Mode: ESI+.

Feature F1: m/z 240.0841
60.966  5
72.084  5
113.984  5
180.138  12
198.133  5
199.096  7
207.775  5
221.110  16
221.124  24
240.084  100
Tentative composition C9H15NNaO5+. This ion alone may not settle the call. Retention 3.0 min.

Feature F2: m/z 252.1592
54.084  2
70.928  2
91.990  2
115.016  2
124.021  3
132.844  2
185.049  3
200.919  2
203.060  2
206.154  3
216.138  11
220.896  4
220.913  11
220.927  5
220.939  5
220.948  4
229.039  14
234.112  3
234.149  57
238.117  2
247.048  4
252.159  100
Ion C14H22NO3+, likely [M+H]+ of C14H21NO3; structure open. Estimated probability 0.75. Retention 3.1 min.
Fragment ions: m/z 252.159 precursor; m/z 234.149 C14H20NO2+ loss of H2O; m/z 216.138 C14H18NO+ loss of 2 H2O; m/z 206.154 C13H20NO+ loss of CH2O2

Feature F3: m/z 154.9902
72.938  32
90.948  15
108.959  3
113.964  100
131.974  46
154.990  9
Reads as inorganic or metal-containing ion. Estimated probability 0.80. Retention 3.1 min.

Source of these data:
Source given for the study: environmental samples
Preparation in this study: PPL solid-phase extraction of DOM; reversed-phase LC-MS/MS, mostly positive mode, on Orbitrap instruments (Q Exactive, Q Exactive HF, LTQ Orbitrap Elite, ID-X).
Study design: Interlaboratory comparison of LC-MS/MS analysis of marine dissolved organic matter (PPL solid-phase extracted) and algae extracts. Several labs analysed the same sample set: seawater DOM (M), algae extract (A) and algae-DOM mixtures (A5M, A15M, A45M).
Material: algae extract
Method: laboratory 8
Extract: PPL solid-phase extraction
Dataset: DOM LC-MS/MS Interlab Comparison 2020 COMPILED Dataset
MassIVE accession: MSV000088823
